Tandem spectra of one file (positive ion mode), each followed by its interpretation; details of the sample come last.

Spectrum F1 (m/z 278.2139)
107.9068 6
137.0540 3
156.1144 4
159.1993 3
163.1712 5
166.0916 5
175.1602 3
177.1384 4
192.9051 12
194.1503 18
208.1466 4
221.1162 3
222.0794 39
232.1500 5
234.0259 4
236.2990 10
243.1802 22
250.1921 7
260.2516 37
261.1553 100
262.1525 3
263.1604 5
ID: Tentative composition C17H28NO2+. Much of the strong signal is not assigned to this ion. Eluted at 0.1 min.

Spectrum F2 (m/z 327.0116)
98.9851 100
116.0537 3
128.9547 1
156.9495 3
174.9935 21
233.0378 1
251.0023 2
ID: Tentative composition C9H19Cl3O4P+. Likely class: Organic phosphoric acids and derivatives. Confidence 0.70. Eluted at 0.2 min.
Ranked candidates for C9H18Cl3O4P [M+H]+: Tris(1-chloro-2-propyl)phosphate, CC(CCl)OP(=O)(OC(C)CCl)OC(C)CCl, p=30%; something else, p=70%

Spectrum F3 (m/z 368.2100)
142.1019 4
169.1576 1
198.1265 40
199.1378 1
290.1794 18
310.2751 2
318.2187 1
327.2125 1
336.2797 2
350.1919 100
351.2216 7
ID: Tentative composition C19H30NO6+. Much of the strong signal is not assigned to this ion. Eluted at 0.6 min.

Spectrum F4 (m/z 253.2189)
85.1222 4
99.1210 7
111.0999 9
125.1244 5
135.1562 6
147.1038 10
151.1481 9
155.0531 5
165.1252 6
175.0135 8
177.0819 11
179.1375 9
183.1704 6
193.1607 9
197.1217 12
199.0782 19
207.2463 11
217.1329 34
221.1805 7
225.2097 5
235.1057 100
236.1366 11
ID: Ion formula C16H29O2+; adduct and structure open. This scan alone may not settle the call. Much of the strong signal is not assigned to this ion. Eluted at 0.6 min.

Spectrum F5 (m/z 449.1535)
109.0767 7
147.1181 3
159.8445 2
163.0530 3
251.0216 2
260.9951 12 C5H11O8P2+
313.1229 3
337.0255 48 C11H15O8P2+
393.0895 100 C15H23O8P2+ (loss of C4H8)
410.1911 2
435.4304 2
443.0940 2
449.1514 25 C19H31O8P2+ (precursor)
ID: Tentative composition C19H31O8P2+. This scan alone may not settle the call. Confidence 0.67. Eluted at 0.6 min.
Ranked candidates for C19H30O8P2 [M+H]+: CC(C)(C)c1ccc(OP2(=O)OCC3(COP(=O)(O)OC3)CO2)c(C(C)(C)C)c1, p=32%; something else, p=68%

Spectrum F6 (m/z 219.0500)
95.0500 4 C6H7O+
105.0456 5
141.0016 46 C6H5O2S+ (loss of C6H6)
177.0923 1
219.0489 100 C12H11O2S+ (precursor)
ID: [M+H]+ of C12H10O2S; probably Diphenylsulfone, O=S(=O)(c1ccccc1)c1ccccc1 or a near isomer. Likely class: Benzene and substituted derivatives. Confidence 0.87. Eluted at 0.8 min.
Ranked candidates for C12H10O2S [M+H]+: Diphenylsulfone, O=S(=O)(c1ccccc1)c1ccccc1, p=46%; something else, p=54%

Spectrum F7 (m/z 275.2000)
93.0708 2 C7H9+
105.0708 2 C8H9+
119.0864 2 C9H11+
121.1019 2 C9H13+
131.0864 2 C10H11+
133.1022 3 C10H13+
135.0815 4 C9H11O+
145.1023 2 C11H13+
147.1178 3 C11H15+
149.0972 2 C10H13O+
159.1182 4 C12H15+
161.1340 1 C12H17+
165.1289 2 C11H17O+
173.1341 3 C13H17+
177.1288 6 C12H17O+ (loss of C6H10O)
191.1445 2 C13H19O+ (loss of C5H8O)
219.1400 2 C14H19O2+ (loss of C4H8)
229.1968 7 C17H25+ (loss of CH2O2)
239.1812 3 C18H23+ (loss of 2 H2O)
247.2078 10 C17H27O+ (loss of CO)
257.1922 18 C18H25O+ (loss of H2O)
275.2028 100 C18H27O2+ (precursor)
ID: Tentative composition C18H27O2+. Confidence 0.80. Eluted at 0.9 min.
Ranked candidates for C18H26O2 [M+H]+: Nandrolone, CC12CCC3C4CCC(=O)C=C4CCC3C1CCC2O, p=9%; CC12CCC3C4=CC(=O)CCC4CCC3C1CCC2O, p=7%; something else, p=84%

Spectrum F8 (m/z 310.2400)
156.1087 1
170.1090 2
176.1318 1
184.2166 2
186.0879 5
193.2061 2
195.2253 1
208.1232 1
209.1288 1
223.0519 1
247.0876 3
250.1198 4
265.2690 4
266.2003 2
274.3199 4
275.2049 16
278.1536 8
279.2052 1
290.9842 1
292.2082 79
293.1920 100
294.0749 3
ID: Ion formula C18H32NO3+; adduct and structure open. This scan alone may not settle the call. Much of the strong signal is not assigned to this ion. Eluted at 0.9 min.

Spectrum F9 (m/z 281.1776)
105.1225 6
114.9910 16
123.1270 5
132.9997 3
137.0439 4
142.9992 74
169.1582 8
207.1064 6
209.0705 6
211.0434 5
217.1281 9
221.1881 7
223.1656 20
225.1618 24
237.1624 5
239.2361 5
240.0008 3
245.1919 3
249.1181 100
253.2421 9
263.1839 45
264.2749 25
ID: Ion formula C16H25O4+; adduct and structure open. This scan alone may not settle the call. Much of the strong signal is not assigned to this ion. Eluted at 1.1 min.

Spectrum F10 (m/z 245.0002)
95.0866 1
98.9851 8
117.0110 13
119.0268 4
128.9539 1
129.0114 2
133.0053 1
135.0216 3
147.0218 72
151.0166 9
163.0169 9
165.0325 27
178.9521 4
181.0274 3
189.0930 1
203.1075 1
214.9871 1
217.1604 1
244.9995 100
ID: Reads as calcium adduct ion (CaC4H12NO6Cl+). Confidence 0.56. Eluted at 1.2 min.

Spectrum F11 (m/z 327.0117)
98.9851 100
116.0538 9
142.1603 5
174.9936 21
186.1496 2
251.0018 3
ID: Ion C9H19Cl3O4P+, likely [M+H]+ of C9H18Cl3O4P; structure open. Likely class: Organic phosphoric acids and derivatives. Confidence 0.75. Eluted at 1.2 min.
Ranked candidates for C9H18Cl3O4P [M+H]+: Tris(1-chloro-2-propyl)phosphate, CC(CCl)OP(=O)(OC(C)CCl)OC(C)CCl, p=9%; Tris(2-chloropropyl) phosphate, CC(Cl)COP(=O)(OCC(C)Cl)OCC(C)Cl, p=4%; Tris(3-chloropropyl) phosphate, O=P(OCCCCl)(OCCCCl)OCCCCl, p=3%; something else, p=84%

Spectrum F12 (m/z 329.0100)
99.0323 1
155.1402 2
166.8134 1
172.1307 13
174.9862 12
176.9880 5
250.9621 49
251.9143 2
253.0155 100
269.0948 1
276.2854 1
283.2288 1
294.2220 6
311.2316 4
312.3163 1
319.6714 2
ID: Reads as inorganic or metal-containing ion. This scan alone may not settle the call. Confidence 0.75. Eluted at 1.3 min.

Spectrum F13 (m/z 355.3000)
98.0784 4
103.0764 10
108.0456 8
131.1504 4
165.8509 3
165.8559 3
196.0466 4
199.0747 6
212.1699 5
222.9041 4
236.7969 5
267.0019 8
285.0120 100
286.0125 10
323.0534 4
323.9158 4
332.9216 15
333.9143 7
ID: Reads as siloxane background ion. Confidence 0.95. Eluted at 1.5 min.

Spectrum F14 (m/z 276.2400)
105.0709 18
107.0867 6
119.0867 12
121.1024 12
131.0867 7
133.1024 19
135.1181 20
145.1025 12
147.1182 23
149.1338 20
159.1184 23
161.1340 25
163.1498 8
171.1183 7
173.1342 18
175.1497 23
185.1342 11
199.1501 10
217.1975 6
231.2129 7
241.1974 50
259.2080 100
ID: Formula: undetermined. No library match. Eluted at 1.8 min.

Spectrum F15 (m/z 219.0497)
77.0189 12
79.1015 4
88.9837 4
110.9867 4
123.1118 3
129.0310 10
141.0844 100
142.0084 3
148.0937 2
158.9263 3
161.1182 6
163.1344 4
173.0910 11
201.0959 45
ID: Tentative composition C12H11O2S+. This scan alone may not settle the call. Much of the strong signal is not assigned to this ion. Eluted at 1.9 min.

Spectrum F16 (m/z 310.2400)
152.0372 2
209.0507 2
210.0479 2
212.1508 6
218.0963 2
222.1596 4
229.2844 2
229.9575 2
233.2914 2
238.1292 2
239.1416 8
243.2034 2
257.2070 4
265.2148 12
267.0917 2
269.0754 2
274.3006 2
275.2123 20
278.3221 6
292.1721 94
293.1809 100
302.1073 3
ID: Ion formula C18H32NO3+; adduct and structure open. This scan alone may not settle the call. Much of the strong signal is not assigned to this ion. Eluted at 1.9 min.

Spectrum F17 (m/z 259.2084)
105.0710 2 C8H9+
117.0706 2 C9H9+
119.0866 2 C9H11+
131.0865 2 C10H11+
131.1186 1
133.1022 3 C10H13+
143.0870 2 C11H11+
145.1022 4 C11H13+
147.1183 2 C11H15+
157.1024 2 C12H13+
159.1180 8 C12H15+
161.1336 3 C12H17+ (loss of C6H10O)
171.1184 3 C13H15+ (loss of C5H12O)
173.1340 5 C13H17+ (loss of C5H10O)
175.1124 1 C12H15O+ (loss of C6H12)
175.1493 4 C13H19+ (loss of C5H8O)
185.1342 3 C14H17+ (loss of C4H10O)
189.1287 2 C13H17O+ (loss of C5H10)
199.1499 2 C15H19+ (loss of C3H8O)
231.2118 2 C17H27+ (loss of CO)
241.1971 7 C18H25+ (loss of H2O)
259.2076 100 C18H27O+ (precursor)
ID: Tentative composition C18H27O+. Confidence 0.80. Eluted at 2.0 min.

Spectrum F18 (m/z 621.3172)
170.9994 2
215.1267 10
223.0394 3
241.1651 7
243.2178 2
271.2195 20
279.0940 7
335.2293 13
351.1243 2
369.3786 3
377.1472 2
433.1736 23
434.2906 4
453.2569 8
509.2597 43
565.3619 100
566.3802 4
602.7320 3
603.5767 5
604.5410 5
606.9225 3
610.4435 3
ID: Ion formula C33H51O7P2+; adduct and structure open. This scan alone may not settle the call. Eluted at 2.0 min.

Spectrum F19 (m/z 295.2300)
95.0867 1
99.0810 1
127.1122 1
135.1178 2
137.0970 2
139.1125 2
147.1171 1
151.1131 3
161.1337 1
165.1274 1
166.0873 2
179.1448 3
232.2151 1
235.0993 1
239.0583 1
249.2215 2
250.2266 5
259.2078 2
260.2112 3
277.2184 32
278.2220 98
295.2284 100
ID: Ion C18H31O3+, likely [M+H]+ of C18H30O3; structure open. Eluted at 2.1 min.

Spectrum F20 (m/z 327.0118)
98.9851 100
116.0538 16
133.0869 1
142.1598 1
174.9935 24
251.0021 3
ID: Ion C9H19Cl3O4P+, likely [M+H]+ of C9H18Cl3O4P; structure open. Confidence 0.75. Eluted at 2.3 min.
Ranked candidates for C9H18Cl3O4P [M+H]+: Tris(1-chloro-2-propyl)phosphate, CC(CCl)OP(=O)(OC(C)CCl)OC(C)CCl, p=9%; Tris(2-chloropropyl) phosphate, CC(Cl)COP(=O)(OCC(C)Cl)OCC(C)Cl, p=4%; Tris(3-chloropropyl) phosphate, O=P(OCCCCl)(OCCCCl)OCCCCl, p=3%; something else, p=84%

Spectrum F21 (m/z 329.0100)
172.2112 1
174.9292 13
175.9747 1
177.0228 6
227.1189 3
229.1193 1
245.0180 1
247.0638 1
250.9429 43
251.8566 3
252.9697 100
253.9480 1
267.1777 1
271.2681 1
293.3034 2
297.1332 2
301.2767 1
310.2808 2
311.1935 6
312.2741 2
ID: Reads as inorganic or metal-containing ion. This scan alone may not settle the call. Confidence 0.73. Eluted at 2.3 min.

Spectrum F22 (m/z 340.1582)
115.0458 3
123.8713 2
145.0667 3
161.0612 5 C10H9O2+
221.0976 15 C16H13O+
243.1176 5
249.0930 27 C17H13O2+ (loss of C3H9NO2)
259.1132 13 C19H15O+ (loss of CH7NO3)
261.0930 22 C18H13O2+ (loss of C2H9NO2)
261.1293 43 C19H17O+ (loss of CH5NO3)
272.3387 3
275.1087 14 C19H15O2+ (loss of CH7NO2)
287.1090 53 C20H15O2+ (loss of 2 H2O + NH3)
305.1201 100 C20H17O3+ (loss of H2O + NH3)
308.1222 3
308.9521 3
316.8610 5
322.0394 3
323.1321 9
324.9915 8
330.9224 9
331.9145 5
ID: Tentative composition C20H22NO4+. Confidence 0.51. Eluted at 2.3 min.

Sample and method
Organism or sample type: Mus musculus
MS platform: LTQ Orbitrap Velos
Preparation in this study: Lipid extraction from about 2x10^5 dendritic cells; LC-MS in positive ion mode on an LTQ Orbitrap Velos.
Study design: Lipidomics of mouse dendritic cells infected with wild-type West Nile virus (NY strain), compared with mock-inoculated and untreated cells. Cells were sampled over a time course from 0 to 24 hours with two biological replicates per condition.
Material: dendritic cells
Method: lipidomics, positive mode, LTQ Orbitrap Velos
Treatment: untreated
Time: 0 h
Dataset: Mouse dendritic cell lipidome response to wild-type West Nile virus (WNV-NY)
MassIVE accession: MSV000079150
